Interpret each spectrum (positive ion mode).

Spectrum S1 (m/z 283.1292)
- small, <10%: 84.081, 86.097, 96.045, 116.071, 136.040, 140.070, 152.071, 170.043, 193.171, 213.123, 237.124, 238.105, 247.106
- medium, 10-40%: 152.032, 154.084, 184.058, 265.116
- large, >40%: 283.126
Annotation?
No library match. No formula scored well. Neutral losses: CH2O2 to 237.124. By mass alone: 152.071 C8H10NO2+, 116.071 C5H10NO2+, 96.045 C5H6NO+, 86.097 C5H12N+, 84.081 C5H10N+. Eluted at 2.1 min.

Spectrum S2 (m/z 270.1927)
- small, <10%: 86.097, 98.060 [C5H8NO+], 182.165, 210.160 [C11H20N3O+ loss of CH4N2O]
- medium, 10-40%: 183.149 [C10H19N2O+ loss of C2H5N3O], 253.166 [C12H21N4O2+ loss of NH3]
- large, >40%: 211.144 [C11H19N2O2+ loss of CH5N3], 270.192 [precursor]
Best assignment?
Tentatively cyclo(L-Leu-Arg), CC(C)CC1NC(=O)C(CCCNC(=N)N)NC1=O or a related isomer (C12H23N5O2, [M+H]+). Eluted at 2.2 min.
Ranked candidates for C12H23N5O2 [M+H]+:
cyclo(L-Leu-Arg), CC(C)CC1NC(=O)C(CCCNC(=N)N)NC1=O, p=36%
CCC(C)C1NC(=O)C(CCCNC(=N)N)NC1=O (in silico), p=8%
other, p=56%

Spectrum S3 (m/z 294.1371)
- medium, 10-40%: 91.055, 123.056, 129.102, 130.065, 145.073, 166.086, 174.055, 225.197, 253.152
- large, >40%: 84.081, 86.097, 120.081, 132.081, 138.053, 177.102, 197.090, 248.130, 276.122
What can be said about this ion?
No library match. No formula scored well. By mass alone: 132.081 C9H10N+, 130.065 C9H8N+, 129.102 C6H13N2O+, 123.056 C6H7N2O+, 120.081 C8H10N+, 91.055 C7H7+, 86.097 C5H12N+, 84.081 C5H10N+. Eluted at 2.2 min.

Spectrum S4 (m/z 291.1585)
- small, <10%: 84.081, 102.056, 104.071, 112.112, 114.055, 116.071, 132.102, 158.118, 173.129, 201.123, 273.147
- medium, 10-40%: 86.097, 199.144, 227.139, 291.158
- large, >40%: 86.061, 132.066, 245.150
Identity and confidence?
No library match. No formula scored well. By mass alone: 158.118 C8H16NO2+, 132.102 C6H14NO2+, 104.071 C4H10NO2+, 86.097 C5H12N+, 86.061 C4H8NO+. Eluted at 2.1 min.

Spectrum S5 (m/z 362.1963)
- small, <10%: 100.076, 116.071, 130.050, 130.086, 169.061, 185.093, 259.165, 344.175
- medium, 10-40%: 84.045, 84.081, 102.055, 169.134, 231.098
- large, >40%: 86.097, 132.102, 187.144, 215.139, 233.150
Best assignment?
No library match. No formula scored well. By mass alone: 169.134 C9H17N2O+, 169.061 C7H9N2O3+, 132.102 C6H14NO2+, 130.086 C6H12NO2+, 130.050 C5H8NO3+, 116.071 C5H10NO2+, 102.055 C4H8NO2+, 100.076 C5H10NO+, 86.097 C5H12N+, 84.081 C5H10N+, 84.045 C4H6NO+. Eluted at 2.2 min.

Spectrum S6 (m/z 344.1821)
- small, <10%: 84.081 [C5H10N+], 110.072 [C5H8N3+], 130.087 [C6H12NO2+], 156.077, 168.078, 171.076, 183.113 [C9H15N2O2+], 196.060 [C9H10NO4+], 213.087 [C9H13N2O4+], 245.186 [C12H25N2O3+ loss of C3HNO3], 298.176, 298.212, 344.181 [precursor]
- medium, 10-40%: 86.097 [C5H12N+], 201.124 [C9H17N2O3+], 229.118 [C10H17N2O4+], 231.098 [C9H15N2O5+]
- large, >40%: 116.071 [C5H10NO2+]
Which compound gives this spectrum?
Tentatively Leu-Asp-Pro, CC(C)CC(N)C(=O)NC(CC(=O)O)C(=O)N1CCCC1C(=O)O or a related isomer (C15H25N3O6, [M+H]+). Eluted at 2.1 min.
Ranked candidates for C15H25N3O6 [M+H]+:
Ile-Asp-Pro, CCC(C)C(N)C(=O)NC(CC(=O)O)C(=O)N1CCCC1C(=O)O, p=18%
Leu-Asp-Pro, CC(C)CC(N)C(=O)NC(CC(=O)O)C(=O)N1CCCC1C(=O)O, p=17%
other, p=65%

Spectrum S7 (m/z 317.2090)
- small, <10%: 98.097 [C6H12N+], 132.102 [C6H14NO2+], 140.071 [C7H10NO2+], 158.081 [C7H12NO3+], 203.103 [C8H15N2O4+], 254.175 [C14H24NO3+ loss of CH5NO2], 299.199
- medium, 10-40%: 86.097 [C5H12N+], 116.071 [C5H10NO2+], 128.071 [C6H10NO2+], 129.102 [C6H13N2O+], 130.086 [C6H12NO2+], 142.086 [C7H12NO2+], 147.113 [C6H15N2O2+], 186.076 [C8H12NO4+], 249.061
- large, >40%: 84.081 [C5H10N+], 317.208 [precursor]
Identity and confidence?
Ion C15H29N2O5+, likely [M+H]+ of C15H28N2O5; structure open. Eluted at 2.1 min.
Ranked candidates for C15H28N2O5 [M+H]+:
9-[[(5S)-5-amino-5-carboxypentyl]amino]-9-oxononanoic acid, NC(CCCCNC(=O)CCCCCCCC(=O)O)C(=O)O, p=13%
9-[[(1S)-5-amino-1-carboxypentyl]amino]-9-oxononanoic acid, NCCCCC(NC(=O)CCCCCCCC(=O)O)C(=O)O (in silico), p=4%
other, p=83%

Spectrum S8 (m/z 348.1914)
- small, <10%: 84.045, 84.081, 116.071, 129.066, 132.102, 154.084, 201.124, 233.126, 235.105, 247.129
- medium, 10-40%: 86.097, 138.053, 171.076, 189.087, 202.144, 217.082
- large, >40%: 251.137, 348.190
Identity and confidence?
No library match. No formula scored well. By mass alone: 171.076 C7H11N2O3+, 132.102 C6H14NO2+, 129.066 C5H9N2O2+, 116.071 C5H10NO2+, 86.097 C5H12N+, 84.081 C5H10N+, 84.045 C4H6NO+. Eluted at 2.2 min.

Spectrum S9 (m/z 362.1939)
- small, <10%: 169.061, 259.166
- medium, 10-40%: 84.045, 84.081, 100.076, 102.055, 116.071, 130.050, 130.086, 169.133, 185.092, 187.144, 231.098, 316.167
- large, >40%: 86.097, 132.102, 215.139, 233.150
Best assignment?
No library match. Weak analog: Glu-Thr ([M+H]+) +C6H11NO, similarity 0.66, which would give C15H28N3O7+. No formula scored well. By mass alone: 169.061 C7H9N2O3+, 132.102 C6H14NO2+, 130.086 C6H12NO2+, 130.050 C5H8NO3+, 116.071 C5H10NO2+, 102.055 C4H8NO2+, 100.076 C5H10NO+, 86.097 C5H12N+, 84.081 C5H10N+, 84.045 C4H6NO+. Eluted at 2.1 min.

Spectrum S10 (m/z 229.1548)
- small, <10%: 183.113
- medium, 10-40%: 229.155 [precursor]
- large, >40%: 86.097 [C5H12N+], 116.071 [C5H10NO2+]
Which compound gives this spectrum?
Tentatively H-Ile-Pro-OH, CCC(C)C(N)C(=O)N1CCCC1C(=O)O or a related isomer (C11H20N2O3, [M+H]+). Eluted at 2.1 min.
Ranked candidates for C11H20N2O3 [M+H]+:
H-Ile-Pro-OH, CCC(C)C(N)C(=O)N1CCCC1C(=O)O, p=18%
Leucylproline, CC(C)CC(N)C(=O)N1CCCC1C(=O)O, p=14%
other, p=68%

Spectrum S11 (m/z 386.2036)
- small, <10%: 84.081 [C5H10N+], 86.097 [C5H12N+], 110.072 [C5H8N3+], 162.055 [C9H8NO2+], 184.109 [C8H14N3O2+], 211.121 [C11H17NO3+•], 212.104 [C9H14N3O3+], 236.128 [C13H18NO3+], 368.191
- medium, 10-40%: 114.067 [C4H8N3O+], 116.071 [C5H10NO2+], 166.098 [C8H12N3O+], 225.135 [C10H17N4O2+], 229.130 [C9H17N4O3+], 271.141 [C11H19N4O4+], 323.172 [C15H23N4O4+ loss of CH5NO2], 340.189
- large, >40%: 386.202 [precursor]
What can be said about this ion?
Ion C16H28N5O6+, likely [M+H]+ of C16H27N5O6; structure open. Eluted at 2.2 min.

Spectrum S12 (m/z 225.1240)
- medium, 10-40%: 161.107 [C10H13N2+ loss of CH2O2 + H2O], 225.124 [precursor]
- large, >40%: 207.113 [C11H15N2O2+ loss of H2O]
What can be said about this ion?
Ion C11H17N2O3+, likely [M+H]+ of C11H16N2O3; structure open. A better scan would help confirm this. Eluted at 2.1 min.

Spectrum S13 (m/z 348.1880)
- small, <10%: 116.071 [C5H10NO2+], 132.102 [C6H14NO2+], 145.097 [C6H13N2O2+], 154.084 [C6H13NNaO2+], 201.124 [C9H17N2O3+], 233.126 [C11H18N2NaO2+], 235.105 [C10H16N2NaO3+], 247.129 [C11H18N3NaO2+•]
- medium, 10-40%: 84.081 [C5H10N+], 86.097 [C5H12N+], 129.066 [C5H9N2O2+], 138.053 [C5H9NNaO2+], 171.076 [C7H11N2O3+], 189.087 [C7H13N2O4+], 202.144 [C10H20NO3+], 217.082 [C9H12N3NaO2+•]
- large, >40%: 251.137 [C11H20N2NaO3+ loss of C5H7NO], 348.190 [precursor]
Identity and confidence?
Ion formula probably C16H27N3NaO4+. Eluted at 2.1 min.

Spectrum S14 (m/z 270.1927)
- small, <10%: 86.097, 98.060 [C5H8NO+], 141.102, 166.123, 182.165, 210.160 [C11H20N3O+ loss of CH4N2O]
- medium, 10-40%: 183.149 [C10H19N2O+ loss of C2H5N3O], 253.166 [C12H21N4O2+ loss of NH3]
- large, >40%: 211.144 [C11H19N2O2+ loss of CH5N3], 270.193 [precursor]
What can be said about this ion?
Tentatively cyclo(L-Leu-Arg), CC(C)CC1NC(=O)C(CCCNC(=N)N)NC1=O or a related isomer (C12H23N5O2, [M+H]+). Class: Carboxylic acids and derivatives. Eluted at 2.1 min.
Ranked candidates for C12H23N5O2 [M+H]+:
cyclo(L-Leu-Arg), CC(C)CC1NC(=O)C(CCCNC(=N)N)NC1=O, p=36%
CCC(C)C1NC(=O)C(CCCNC(=N)N)NC1=O (in silico), p=8%
other, p=56%

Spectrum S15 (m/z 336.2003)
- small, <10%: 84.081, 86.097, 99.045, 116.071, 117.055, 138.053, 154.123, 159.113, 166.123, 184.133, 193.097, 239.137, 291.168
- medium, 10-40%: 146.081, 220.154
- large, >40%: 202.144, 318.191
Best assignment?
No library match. Tentative formulas, best first: C15H30NO7+, score 0.85. The first would be C15H29NO7 as [M+H]+. If C15H30NO7+: assigned ions: 318.191 C15H28NO6+, 220.154 C10H22NO4+, 202.144 C10H20NO3+, 184.133 C10H18NO2+, 146.081 C6H12NO3+, 117.055 C5H9O3+, 116.071 C5H10NO2+, 99.045 C5H7O2+. Neutral losses: H2O to 318.191. Eluted at 2.2 min.

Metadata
Species: Mus musculus
Mass spectrometer: Q Exactive
Preparation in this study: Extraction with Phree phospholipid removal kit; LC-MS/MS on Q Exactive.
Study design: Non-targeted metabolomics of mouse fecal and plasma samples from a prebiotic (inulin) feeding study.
Treatment: inulin prebiotic
Extract: Phree phospholipid removal kit
Material: feces
Project: Plasma and Fecal Samples
Repository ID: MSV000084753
